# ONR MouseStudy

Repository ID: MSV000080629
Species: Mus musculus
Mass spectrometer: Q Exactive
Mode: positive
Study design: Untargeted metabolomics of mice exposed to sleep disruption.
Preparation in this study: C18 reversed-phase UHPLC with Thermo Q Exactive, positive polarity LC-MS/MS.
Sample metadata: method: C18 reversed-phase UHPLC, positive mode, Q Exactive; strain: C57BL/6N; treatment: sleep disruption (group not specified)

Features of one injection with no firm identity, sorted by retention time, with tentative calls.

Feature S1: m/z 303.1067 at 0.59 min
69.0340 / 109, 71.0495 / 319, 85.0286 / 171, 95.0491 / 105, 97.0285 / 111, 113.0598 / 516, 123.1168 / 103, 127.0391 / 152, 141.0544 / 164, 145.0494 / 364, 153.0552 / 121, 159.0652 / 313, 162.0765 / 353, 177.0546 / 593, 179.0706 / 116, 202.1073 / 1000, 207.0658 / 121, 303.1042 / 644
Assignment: Ion C13H19O8+, likely [M+H]+ of C13H18O8; structure open. This scan alone may not settle the call.
Ranked candidates for C13H18O8 [M+H]+: Tachioside, COc1cc(OC2OC(CO)C(O)C(O)C2O)ccc1O: 16%; other: 84%
Fragment ions: m/z 303.1042 C13H19O8+ precursor; m/z 207.0658 C11H11O4+ (C2H8O4 lost); m/z 179.0706 C10H11O3+; m/z 177.0546 C10H9O3+; m/z 159.0652 C7H11O4+; m/z 153.0552 C8H9O3+; m/z 145.0494 C6H9O4+; m/z 141.0544 C7H9O3+; m/z 127.0391 C6H7O3+; m/z 123.1168 C9H15+; m/z 113.0598 C6H9O2+; m/z 97.0285 C5H5O2+; m/z 95.0491 C6H7O+; m/z 85.0286 C4H5O2+; m/z 71.0495 C4H7O+; m/z 69.0340 C4H5O+

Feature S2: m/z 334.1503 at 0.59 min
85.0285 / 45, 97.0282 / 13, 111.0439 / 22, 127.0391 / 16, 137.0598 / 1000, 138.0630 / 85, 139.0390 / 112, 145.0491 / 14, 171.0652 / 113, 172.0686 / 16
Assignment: [M+NH4]+ of C14H20O8; a weak lead is vanilloloside, COc1cc(CO)ccc1OC1OC(CO)C(O)C(O)C1O or something close to it.
Ranked candidates for C14H20O8 [M+NH4]+: vanilloloside, COc1cc(CO)ccc1OC1OC(CO)C(O)C(O)C1O: 12%; 2-Hydroxy-4-(2-hydroxyethyl)phenyl-beta-D-glucopyranoside, OCCc1ccc(OC2OC(CO)C(O)C(O)C2O)c(O)c1: 9%; OCC1OC(OCCc2ccc(O)cc2O)C(O)C(O)C1O: 3%; other: 76%
Fragment ions: m/z 171.0652 C8H11O4+; m/z 139.0390 C7H7O3+; m/z 137.0598 C8H9O2+; m/z 85.0285 C4H5O2+

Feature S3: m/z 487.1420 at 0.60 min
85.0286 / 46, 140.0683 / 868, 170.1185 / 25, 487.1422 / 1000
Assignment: Ion formula C19H28NaO13+; adduct and structure open. This ion alone may not settle the call.

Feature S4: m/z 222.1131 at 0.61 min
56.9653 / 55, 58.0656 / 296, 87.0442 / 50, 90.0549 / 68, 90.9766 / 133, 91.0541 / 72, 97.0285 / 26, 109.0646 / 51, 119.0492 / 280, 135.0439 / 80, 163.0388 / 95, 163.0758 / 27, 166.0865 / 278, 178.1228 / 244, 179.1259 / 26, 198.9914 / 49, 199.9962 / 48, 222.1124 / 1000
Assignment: Ion C12H16NO3+, likely [M+H]+ of C12H15NO3; structure open.
Fragment ions: m/z 222.1124 C12H16NO3+ precursor; m/z 178.1228 C11H16NO+ (CO2 lost); m/z 166.0865 C9H12NO2+ (C3H4O lost); m/z 163.0758 C10H11O2+ (C2H5NO lost); m/z 163.0388 C9H7O3+ (C3H9N lost); m/z 135.0439 C8H7O2+ (C4H9NO lost); m/z 119.0492 C8H7O+; m/z 109.0646 C7H9O+; m/z 97.0285 C5H5O2+; m/z 91.0541 C7H7+; m/z 90.0549 C3H8NO2+; m/z 87.0442 C4H7O2+; m/z 58.0656 C3H8N+

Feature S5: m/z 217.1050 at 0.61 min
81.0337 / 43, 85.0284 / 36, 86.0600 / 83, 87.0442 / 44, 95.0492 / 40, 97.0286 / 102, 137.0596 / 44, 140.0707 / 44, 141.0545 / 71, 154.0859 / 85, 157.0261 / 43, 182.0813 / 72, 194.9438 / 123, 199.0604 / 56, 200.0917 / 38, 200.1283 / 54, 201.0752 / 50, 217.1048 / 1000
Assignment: Fragments with one fitting formula: 140.0707 C7H10NO2+, 86.0600 C4H8NO+.

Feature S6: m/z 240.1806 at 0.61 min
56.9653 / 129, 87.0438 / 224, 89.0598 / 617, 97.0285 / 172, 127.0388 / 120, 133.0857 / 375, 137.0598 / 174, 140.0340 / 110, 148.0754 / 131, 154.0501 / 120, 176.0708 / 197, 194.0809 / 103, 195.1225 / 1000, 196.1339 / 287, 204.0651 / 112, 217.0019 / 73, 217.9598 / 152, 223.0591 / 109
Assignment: Best ion formula, uncertain: C10H26NO5+. This scan alone may not settle the call.

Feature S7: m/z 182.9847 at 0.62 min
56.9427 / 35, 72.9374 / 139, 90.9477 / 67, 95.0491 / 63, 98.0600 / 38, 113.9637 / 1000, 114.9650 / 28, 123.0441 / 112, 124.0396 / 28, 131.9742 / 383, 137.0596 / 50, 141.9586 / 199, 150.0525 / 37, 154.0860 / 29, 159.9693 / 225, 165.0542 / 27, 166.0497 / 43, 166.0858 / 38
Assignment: Likely inorganic or metal-containing ion.

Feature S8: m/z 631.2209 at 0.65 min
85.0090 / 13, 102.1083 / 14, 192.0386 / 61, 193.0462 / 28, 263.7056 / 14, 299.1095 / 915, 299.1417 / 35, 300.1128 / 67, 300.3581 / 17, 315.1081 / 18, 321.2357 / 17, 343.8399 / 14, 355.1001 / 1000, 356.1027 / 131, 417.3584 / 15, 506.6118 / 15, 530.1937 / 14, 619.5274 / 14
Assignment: Ion C26H40NaO16+, likely [M+Na]+ of C26H40O16; structure open.
Fragment ions: m/z 355.1001 C14H20NaO9+; m/z 299.1095 C12H20NaO7+

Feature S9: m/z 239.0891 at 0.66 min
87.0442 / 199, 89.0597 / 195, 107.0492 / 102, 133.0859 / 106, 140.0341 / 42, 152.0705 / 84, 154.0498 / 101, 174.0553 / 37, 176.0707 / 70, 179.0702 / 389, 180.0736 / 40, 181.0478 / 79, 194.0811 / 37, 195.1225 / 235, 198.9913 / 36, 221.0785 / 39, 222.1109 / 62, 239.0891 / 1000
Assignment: Best ion formula, uncertain: C10H16NaO5+.
Fragment ions: m/z 239.0891 C10H16NaO5+ precursor; m/z 221.0785 C10H14NaO4+ (H2O lost); m/z 181.0478 C7H10NaO4+ (C3H6O lost); m/z 179.0702 C10H11O3+ (H5NaO2 lost); m/z 133.0859 C6H13O3+; m/z 107.0492 C7H7O+; m/z 89.0597 C4H9O2+; m/z 87.0442 C4H7O2+

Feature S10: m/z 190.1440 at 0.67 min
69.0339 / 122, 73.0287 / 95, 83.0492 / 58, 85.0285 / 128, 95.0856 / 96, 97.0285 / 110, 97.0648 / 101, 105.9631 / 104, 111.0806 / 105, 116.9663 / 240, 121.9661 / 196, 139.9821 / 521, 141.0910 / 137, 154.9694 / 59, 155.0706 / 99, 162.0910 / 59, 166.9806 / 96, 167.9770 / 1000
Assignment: Best ion formula, uncertain: C9H20NO3+. Much of the strong signal is not assigned to this ion.

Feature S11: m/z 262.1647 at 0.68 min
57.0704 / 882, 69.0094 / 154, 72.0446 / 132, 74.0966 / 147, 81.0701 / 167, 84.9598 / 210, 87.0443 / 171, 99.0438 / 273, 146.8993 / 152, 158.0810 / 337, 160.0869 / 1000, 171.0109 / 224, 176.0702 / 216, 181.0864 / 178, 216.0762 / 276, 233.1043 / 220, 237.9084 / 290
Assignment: Fragments with one fitting formula: 160.0869 C9H10N3+, 87.0443 C4H7O2+, 81.0701 C6H9+, 74.0966 C4H12N+, 72.0446 C3H6NO+, 57.0704 C4H9+.

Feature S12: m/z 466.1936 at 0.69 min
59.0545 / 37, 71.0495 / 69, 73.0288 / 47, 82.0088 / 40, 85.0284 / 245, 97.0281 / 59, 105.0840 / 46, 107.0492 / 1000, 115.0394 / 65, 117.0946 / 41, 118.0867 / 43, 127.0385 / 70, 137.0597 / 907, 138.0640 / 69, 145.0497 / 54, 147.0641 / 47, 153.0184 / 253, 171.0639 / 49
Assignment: Best ion formula, uncertain: C19H32NO12+. This ion alone may not settle the call.
Fragment ions: m/z 153.0184 C7H5O4+; m/z 145.0497 C6H9O4+; m/z 137.0597 C8H9O2+; m/z 127.0385 C6H7O3+; m/z 115.0394 C5H7O3+; m/z 107.0492 C7H7O+; m/z 97.0281 C5H5O2+; m/z 85.0284 C4H5O2+; m/z 73.0288 C3H5O2+; m/z 71.0495 C4H7O+

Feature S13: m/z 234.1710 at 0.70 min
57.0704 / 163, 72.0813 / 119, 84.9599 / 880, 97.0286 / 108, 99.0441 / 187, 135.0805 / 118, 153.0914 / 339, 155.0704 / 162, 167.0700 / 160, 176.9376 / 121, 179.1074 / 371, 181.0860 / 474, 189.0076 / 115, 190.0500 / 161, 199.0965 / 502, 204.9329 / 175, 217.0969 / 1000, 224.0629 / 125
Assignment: Best ion formula, uncertain: C11H24NO4+. This scan alone may not settle the call. Much of the strong signal is not assigned to this ion.

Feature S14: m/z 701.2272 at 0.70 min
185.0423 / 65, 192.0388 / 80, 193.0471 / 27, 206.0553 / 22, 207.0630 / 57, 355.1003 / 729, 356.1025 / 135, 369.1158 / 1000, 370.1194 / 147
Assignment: Candidate ion formulas, none certain: C29H42NaO18+ (100% of fragment height).

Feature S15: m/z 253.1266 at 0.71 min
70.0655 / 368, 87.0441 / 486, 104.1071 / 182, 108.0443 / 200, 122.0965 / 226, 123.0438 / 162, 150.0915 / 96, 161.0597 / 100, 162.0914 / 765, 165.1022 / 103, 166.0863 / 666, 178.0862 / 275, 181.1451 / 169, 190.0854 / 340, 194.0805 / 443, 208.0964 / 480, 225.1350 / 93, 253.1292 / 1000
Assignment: Fragments with one fitting formula: 104.1071 C5H14NO+, 87.0441 C4H7O2+, 70.0655 C4H8N+. Often a marker: 104.1071 (choline), 70.0655 (proline immonium); isomers are possible.

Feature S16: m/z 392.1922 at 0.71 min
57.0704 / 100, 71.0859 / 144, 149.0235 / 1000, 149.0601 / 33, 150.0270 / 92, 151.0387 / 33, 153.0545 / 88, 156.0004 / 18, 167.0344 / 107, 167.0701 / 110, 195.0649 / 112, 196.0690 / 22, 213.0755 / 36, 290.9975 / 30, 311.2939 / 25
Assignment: Fragments with one fitting formula: 71.0859 C5H11+, 57.0704 C4H9+.

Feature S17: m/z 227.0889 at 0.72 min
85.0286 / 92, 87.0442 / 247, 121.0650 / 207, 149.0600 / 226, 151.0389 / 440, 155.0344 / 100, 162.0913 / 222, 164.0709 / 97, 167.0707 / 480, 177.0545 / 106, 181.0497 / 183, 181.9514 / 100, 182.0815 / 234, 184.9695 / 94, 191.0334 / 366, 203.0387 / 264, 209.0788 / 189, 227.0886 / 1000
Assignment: Best ion formula, uncertain: C9H16NaO5+. The call may need more than this one scan.

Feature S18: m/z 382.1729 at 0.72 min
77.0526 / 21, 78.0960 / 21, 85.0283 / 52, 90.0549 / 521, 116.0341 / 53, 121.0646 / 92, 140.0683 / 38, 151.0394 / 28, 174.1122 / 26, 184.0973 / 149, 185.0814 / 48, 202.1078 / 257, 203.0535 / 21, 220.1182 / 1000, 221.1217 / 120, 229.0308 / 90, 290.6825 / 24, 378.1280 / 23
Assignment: [M+H]+ of C15H27NO10; a weak lead is CC(C)(COC1OC(CO)C(O)C(O)C1O)C(O)C(=O)NCCC(=O)O or something close to it. Likely class: Fatty Acyls.
Ranked candidates for C15H27NO10 [M+H]+: CC(C)(COC1OC(CO)C(O)C(O)C1O)C(O)C(=O)NCCC(=O)O: 23%; other: 77%
Fragment ions: m/z 220.1182 C9H18NO5+; m/z 202.1078 C9H16NO4+; m/z 185.0814 C9H13O4+; m/z 184.0973 C9H14NO3+; m/z 121.0646 C8H9O+; m/z 116.0341 C4H6NO3+; m/z 90.0549 C3H8NO2+; m/z 85.0283 C4H5O2+

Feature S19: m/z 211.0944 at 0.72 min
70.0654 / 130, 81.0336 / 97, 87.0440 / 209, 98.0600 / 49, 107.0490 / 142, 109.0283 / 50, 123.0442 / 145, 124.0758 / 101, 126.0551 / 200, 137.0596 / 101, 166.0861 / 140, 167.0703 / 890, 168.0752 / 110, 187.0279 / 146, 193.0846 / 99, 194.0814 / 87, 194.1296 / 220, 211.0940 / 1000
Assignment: Neutral losses: H2O to 193.0846. Fragments with one fitting formula: 87.0440 C4H7O2+, 70.0654 C4H8N+.

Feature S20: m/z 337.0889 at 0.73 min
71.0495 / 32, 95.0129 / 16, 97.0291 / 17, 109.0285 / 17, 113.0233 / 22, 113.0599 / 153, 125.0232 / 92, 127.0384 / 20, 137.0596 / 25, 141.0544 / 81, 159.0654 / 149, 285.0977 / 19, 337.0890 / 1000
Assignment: Best ion formula, uncertain: C14H18NaO8+. This ion alone may not settle the call.
Fragment ions: m/z 337.0890 C14H18NaO8+ precursor; m/z 285.0977 C13H17O7+ (CHNaO lost); m/z 159.0654 C7H11O4+; m/z 141.0544 C7H9O3+; m/z 137.0596 C8H9O2+; m/z 127.0384 C6H7O3+; m/z 125.0232 C6H5O3+; m/z 113.0599 C6H9O2+; m/z 113.0233 C5H5O3+; m/z 109.0285 C6H5O2+; m/z 97.0291 C5H5O2+; m/z 95.0129 C5H3O2+; m/z 71.0495 C4H7O+

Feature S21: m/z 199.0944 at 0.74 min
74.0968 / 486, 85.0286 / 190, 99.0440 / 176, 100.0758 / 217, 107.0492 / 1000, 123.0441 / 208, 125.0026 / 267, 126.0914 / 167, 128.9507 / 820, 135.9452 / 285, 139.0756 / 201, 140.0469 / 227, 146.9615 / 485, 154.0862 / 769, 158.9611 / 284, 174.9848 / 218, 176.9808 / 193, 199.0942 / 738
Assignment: Fragments with one fitting formula: 126.0914 C7H12NO+, 123.0441 C7H7O2+.

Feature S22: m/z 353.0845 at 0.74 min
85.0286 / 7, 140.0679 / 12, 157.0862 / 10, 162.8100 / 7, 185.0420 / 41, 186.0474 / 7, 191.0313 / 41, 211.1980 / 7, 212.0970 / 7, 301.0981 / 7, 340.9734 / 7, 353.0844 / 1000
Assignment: Ion C14H18NaO9+, likely [M+Na]+ of C14H18O9; structure open.
Ranked candidates for C14H18O9 [M+Na]+: COc1ccc(OC2OC(CO)C(O)C(O)C2O)c(C(=O)O)c1: 9%; O=C(O)Cc1ccc(O)c(OC2OC(CO)C(O)C(O)C2O)c1: 8%; COc1ccc(C(=O)O)c(OC2OC(CO)C(O)C(O)C2O)c1 (in silico): 4%; COc1c(OC2OC(CO)C(O)C(O)C2O)cccc1C(=O)O (in silico): 3%; other: 76%
Fragment ions: m/z 353.0844 C14H18NaO9+ precursor; m/z 191.0313 C8H8NaO4+; m/z 185.0420 C6H10NaO5+; m/z 157.0862 C8H13O3+; m/z 85.0286 C4H5O2+

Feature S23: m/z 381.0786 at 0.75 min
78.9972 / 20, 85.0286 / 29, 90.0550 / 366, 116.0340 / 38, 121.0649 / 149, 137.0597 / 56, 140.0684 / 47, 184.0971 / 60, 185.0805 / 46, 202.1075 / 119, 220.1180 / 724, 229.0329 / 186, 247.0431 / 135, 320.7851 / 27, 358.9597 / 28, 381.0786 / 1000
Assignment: Best ion formula, uncertain: C15H18NaO10+. This ion alone may not settle the call.

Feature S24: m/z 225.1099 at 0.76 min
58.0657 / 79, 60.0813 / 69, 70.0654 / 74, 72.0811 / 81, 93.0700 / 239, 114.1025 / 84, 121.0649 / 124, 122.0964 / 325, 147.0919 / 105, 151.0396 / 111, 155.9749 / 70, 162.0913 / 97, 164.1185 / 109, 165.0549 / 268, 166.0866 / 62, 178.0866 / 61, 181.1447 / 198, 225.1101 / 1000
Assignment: Fragments with one fitting formula: 147.0919 C9H11N2+, 122.0964 C8H12N+, 114.1025 C5H12N3+, 72.0811 C4H10N+, 70.0654 C4H8N+, 60.0813 C3H10N+, 58.0657 C3H8N+. Often a marker: 70.0654 (proline immonium); isomers are possible.

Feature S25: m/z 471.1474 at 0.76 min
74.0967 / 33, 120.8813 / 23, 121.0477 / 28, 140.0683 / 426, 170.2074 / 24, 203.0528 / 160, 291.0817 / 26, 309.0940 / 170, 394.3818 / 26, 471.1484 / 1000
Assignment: Ion formula C19H28NaO12+; adduct and structure open. This scan alone may not settle the call.
